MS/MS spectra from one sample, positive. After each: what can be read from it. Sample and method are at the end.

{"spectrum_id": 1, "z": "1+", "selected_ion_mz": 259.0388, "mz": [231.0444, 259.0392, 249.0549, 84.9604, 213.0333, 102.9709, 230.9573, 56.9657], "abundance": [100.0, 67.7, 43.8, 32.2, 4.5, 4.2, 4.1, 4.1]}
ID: Reads as calcium adduct ion (CaC11H11N2O3+).

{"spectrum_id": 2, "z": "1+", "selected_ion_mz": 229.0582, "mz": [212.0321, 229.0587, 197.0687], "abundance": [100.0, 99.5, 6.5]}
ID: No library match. Tentative formulas, best first: C8H13N4S2+ 0.72; C10H10N2NaO3+ 0.10. Losses from the precursor: NH3 to 212.0321.

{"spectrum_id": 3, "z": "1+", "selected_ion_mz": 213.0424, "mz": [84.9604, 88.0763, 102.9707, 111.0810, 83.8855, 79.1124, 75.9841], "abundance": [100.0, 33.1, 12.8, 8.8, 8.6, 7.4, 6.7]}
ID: Likely inorganic or metal-containing ion.

{"spectrum_id": 4, "z": "1+", "selected_ion_mz": 293.1356, "mz": [293.1360, 235.0947, 233.1152, 179.0685, 99.0936, 123.0418, 198.9407, 90.9771, 159.9972, 109.9274, 52.9748, 69.9794], "abundance": [100.0, 10.6, 6.9, 4.6, 3.9, 3.8, 3.6, 3.6, 3.5, 3.5, 3.2, 3.0], "ion": ["C14H22NaO5+ (precursor)", "C11H16NaO4+", "C12H18NaO3+", "C8H12NaO3+", "", "C5H8NaO2+", "", "", "", "", "", ""]}
ID: Tentative composition C14H22NaO5+.

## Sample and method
Acquired on: Q Exactive
Preparation in this study: Commercial chemical standards in 96-well plate, positive-mode ESI, Q Exactive Orbitrap LC-MS/MS.
Method: positive ESI, Q Exactive Orbitrap
Run type: standard
Material: INDOLE-3-ACETAMIDE
Title: MSMS-Chooser - GNPS00005
Keywords: MSMS-Chooser, Chemical Standards, GNPS
Repository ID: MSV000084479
